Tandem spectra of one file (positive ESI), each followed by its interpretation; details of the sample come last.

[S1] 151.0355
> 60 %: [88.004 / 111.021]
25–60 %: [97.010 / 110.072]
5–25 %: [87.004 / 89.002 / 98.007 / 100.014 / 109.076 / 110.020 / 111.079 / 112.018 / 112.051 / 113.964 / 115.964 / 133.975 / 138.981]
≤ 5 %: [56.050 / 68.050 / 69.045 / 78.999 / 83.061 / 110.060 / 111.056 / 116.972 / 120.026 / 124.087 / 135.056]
Small ions: 112.051 C4H6N3O+. Retention 6.3 min.

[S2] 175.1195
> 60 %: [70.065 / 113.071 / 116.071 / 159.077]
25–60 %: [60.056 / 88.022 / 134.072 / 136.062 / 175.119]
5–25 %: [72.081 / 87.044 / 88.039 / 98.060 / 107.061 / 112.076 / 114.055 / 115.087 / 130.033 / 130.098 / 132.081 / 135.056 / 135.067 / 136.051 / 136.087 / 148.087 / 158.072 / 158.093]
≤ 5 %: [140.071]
Composition C6H15N4O2+; not identified further. Estimated probability 0.98. Retention 6.3 min.
Annotated peaks: 70.065 C4H8N+; 72.081 C4H10N+; 87.044 C4H7O2+ loss of C2H8N4; 88.039 C3H6NO2+ loss of C3H9N3; 98.060 C5H8NO+ loss of CH7N3O; 113.071 C5H9N2O+ loss of CH6N2O; 114.055 C5H8NO2+ loss of CH7N3; 115.087 C5H11N2O+ loss of CH4N2O; 116.071 C5H10NO2+ loss of CH5N3; 130.098 C5H12N3O+ loss of CH3NO; 158.093 C6H12N3O2+ loss of NH3; 175.119 precursor

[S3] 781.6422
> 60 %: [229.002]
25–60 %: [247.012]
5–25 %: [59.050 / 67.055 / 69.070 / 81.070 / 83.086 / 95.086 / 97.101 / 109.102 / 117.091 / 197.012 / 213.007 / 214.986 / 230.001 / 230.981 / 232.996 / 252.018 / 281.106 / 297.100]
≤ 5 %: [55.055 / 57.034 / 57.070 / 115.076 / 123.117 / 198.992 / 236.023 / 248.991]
Small ions: 117.091 C6H13O2+, 109.102 C8H13+, 97.101 C7H13+, 95.086 C7H11+, 83.086 C6H11+, 81.070 C6H9+, 69.070 C5H9+, 67.055 C5H7+, 59.050 C3H7O+. Retention 6.7 min.

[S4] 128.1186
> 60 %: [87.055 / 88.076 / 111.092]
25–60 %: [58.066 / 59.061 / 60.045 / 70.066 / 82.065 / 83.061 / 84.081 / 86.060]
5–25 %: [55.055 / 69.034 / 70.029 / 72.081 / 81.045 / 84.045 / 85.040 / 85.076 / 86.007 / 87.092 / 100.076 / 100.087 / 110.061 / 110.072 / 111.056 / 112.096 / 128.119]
Tentative composition C6H14N3+. This ion alone may not settle the call. Estimated probability 0.88. Retention 6.8 min.
Annotated peaks: 55.055 C4H7+ loss of C2H7N3; 58.066 C3H8N+ loss of C3H6N2; 59.061 C2H7N2+ loss of C4H7N; 70.066 C4H8N+ loss of C2H6N2; 72.081 C4H10N+ loss of C2H4N2; 82.065 C5H8N+ loss of CH6N2; 83.061 C4H7N2+ loss of C2H7N; 84.081 C5H10N+ loss of CH4N2; 85.076 C4H9N2+ loss of C2H5N; 87.092 C4H11N2+ loss of C2H3N; 100.087 C4H10N3+ loss of C2H4; 111.092 C6H11N2+ loss of NH3; 128.119 precursor

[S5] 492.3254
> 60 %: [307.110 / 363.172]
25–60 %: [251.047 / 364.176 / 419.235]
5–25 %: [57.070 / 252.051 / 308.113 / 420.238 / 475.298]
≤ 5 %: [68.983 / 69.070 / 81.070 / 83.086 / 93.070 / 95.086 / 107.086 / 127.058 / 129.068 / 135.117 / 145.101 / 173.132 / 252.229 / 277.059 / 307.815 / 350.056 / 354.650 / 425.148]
[M+NH4]+ of C28H43O4P; best candidate, uncertain: bis(2,4-ditert-butylphenyl) hydrogen phosphate, CC(C)(C)c1ccc(OP(=O)(O)Oc2ccc(C(C)(C)C)cc2C(C)(C)C)c(C(C)(C)C)c1. Likely class: Organic phosphoric acids and derivatives. Estimated probability 0.64. Retention 6.8 min.
Annotated peaks: 57.070 C4H9+; 251.047 C12H12O4P+; 307.110 C16H20O4P+; 363.172 C20H28O4P+; 419.235 C24H36O4P+ loss of C4H11N; 475.298 C28H44O4P+ loss of NH3
Structure candidates for C28H43O4P [M+NH4]+, most likely first: bis(2,4-ditert-butylphenyl) hydrogen phosphate, CC(C)(C)c1ccc(OP(=O)(O)Oc2ccc(C(C)(C)C)cc2C(C)(C)C)c(C(C)(C)C)c1, p=0.64; bis(2,6-ditert-butylphenyl) hydrogen phosphate, CC(C)(C)c1cccc(C(C)(C)C)c1OP(=O)(O)Oc1c(C(C)(C)C)cccc1C(C)(C)C, p=0.04; bis(3,5-ditert-butylphenyl) hydrogen phosphate, CC(C)(C)c1cc(OP(=O)(O)Oc2cc(C(C)(C)C)cc(C(C)(C)C)c2)cc(C(C)(C)C)c1, p=0.03; none of these, p=0.29

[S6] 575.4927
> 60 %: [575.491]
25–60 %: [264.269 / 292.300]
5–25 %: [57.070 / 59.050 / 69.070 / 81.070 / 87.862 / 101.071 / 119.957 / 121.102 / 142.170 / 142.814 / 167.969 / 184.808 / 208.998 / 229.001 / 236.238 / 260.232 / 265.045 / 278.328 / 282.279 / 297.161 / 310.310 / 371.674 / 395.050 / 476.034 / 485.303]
Tentatively N-[2-(hexadecanoylamino)ethyl]hexadecanamide, CCCCCCCCCCCCCCCC(=O)NCCNC(=O)CCCCCCCCCCCCCCC or a related isomer (C34H68N2O2, [M+K]+). Likely class: Fatty Acyls. This ion alone may not settle the call. Estimated probability 0.55. Retention 6.9 min.
Annotated peaks: 57.070 C4H9+; 59.050 C3H7O+; 69.070 C5H9+; 81.070 C6H9+; 101.071 C4H9N2O+; 121.102 C9H13+; 236.238 C16H30N+; 264.269 C18H34N+; 282.279 C18H36NO+; 292.300 C20H38N+; 310.310 C20H40NO+; 575.491 precursor

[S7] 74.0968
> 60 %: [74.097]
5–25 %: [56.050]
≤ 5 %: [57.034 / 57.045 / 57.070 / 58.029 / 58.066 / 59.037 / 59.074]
C4H12N+; most likely C4H11N as [M+H]+. No structure assigned. Retention 7.2 min.

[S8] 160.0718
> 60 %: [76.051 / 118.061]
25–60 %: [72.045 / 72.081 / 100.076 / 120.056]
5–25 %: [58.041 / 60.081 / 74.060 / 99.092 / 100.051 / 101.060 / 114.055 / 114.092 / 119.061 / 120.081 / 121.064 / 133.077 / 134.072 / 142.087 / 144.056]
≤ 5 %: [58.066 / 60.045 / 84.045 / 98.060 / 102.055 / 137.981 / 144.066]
C5H10N3O3+; most likely C5H9N3O3 as [M+H]+. No structure assigned. Estimated probability 0.73. Retention 7.6 min.
Annotated peaks: 58.066 C3H8N+; 60.045 C2H6NO+; 60.081 C3H10N+ loss of C2N2O3; 72.045 C3H6NO+ loss of C2H4N2O2; 72.081 C4H10N+ loss of CN2O3; 74.060 C3H8NO+ loss of C2H2N2O2; 84.045 C4H6NO+ loss of CH4N2O2; 100.051 C3H6N3O+ loss of C2H4O2; 118.061 C3H8N3O2+ loss of C2H2O

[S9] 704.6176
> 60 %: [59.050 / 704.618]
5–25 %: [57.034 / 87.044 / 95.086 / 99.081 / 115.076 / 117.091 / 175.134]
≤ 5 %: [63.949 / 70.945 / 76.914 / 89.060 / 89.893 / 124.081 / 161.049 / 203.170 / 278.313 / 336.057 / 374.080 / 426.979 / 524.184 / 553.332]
Likely the lipid Cer 42:1;O4 (C42H83NO5, [M+Na]+). This ion alone may not settle the call. Estimated probability 0.85. Retention 7.6 min.
Annotated peaks: 57.034 C3H5O+; 59.050 C3H7O+; 87.044 C4H7O2+; 95.086 C7H11+; 99.081 C6H11O+; 115.076 C6H11O2+; 117.091 C6H13O2+; 175.134 C9H19O3+; 704.618 precursor

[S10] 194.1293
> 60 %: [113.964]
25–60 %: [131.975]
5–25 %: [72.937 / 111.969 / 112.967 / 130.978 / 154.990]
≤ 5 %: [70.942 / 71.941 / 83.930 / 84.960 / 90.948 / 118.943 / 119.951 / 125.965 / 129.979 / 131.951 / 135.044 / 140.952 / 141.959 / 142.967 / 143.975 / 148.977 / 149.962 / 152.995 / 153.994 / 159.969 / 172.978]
Tentative composition C10H16N3O+. This scan alone may not settle the call. Some main peaks are unassigned, so the spectrum may be mixed. Retention 7.7 min.

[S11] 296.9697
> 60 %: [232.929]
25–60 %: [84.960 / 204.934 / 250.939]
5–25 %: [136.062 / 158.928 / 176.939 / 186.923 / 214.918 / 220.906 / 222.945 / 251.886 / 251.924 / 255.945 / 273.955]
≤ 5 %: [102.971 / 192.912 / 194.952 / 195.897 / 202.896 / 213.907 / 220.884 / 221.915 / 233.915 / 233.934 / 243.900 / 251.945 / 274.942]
Likely inorganic or metal-containing ion. Estimated probability 0.80. Retention 7.8 min.

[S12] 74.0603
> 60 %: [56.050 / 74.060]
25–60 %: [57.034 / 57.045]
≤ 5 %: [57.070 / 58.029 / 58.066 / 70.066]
C3H8NO+; most likely C3H7NO as [M+H]+. No structure assigned. Estimated probability 0.94. Retention 7.8 min.
Annotated peaks: 56.050 C3H6N+ loss of H2O; 57.034 C3H5O+ loss of NH3; 74.060 precursor
Structure candidates for C3H7NO [M+H]+, most likely first: Aminoacetone, CC(=O)CN, p=0.42; Acetone oxime, CC(C)=NO, p=0.06; N-Methylacetamide, CNC(C)=O, p=0.03; 3-Aminopropanal, NCCC=O, p=0.03; none of these, p=0.46

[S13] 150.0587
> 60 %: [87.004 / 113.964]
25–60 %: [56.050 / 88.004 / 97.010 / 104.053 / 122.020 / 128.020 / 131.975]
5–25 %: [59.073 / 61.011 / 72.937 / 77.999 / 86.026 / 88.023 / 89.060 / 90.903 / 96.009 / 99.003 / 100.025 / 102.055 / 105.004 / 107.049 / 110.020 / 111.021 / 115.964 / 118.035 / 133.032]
Composition C5H12NO2S+; not identified further. Some main peaks are unassigned, so the spectrum may be mixed. Retention 8.6 min.

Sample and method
Species: Mus musculus
Instrument: Q-Exactive
Preparation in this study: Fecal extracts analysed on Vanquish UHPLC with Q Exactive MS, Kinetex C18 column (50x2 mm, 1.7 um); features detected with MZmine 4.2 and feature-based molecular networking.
Material: feces
Genotype: Apoe knockout
Dataset: ApoEKO IHC mousegut
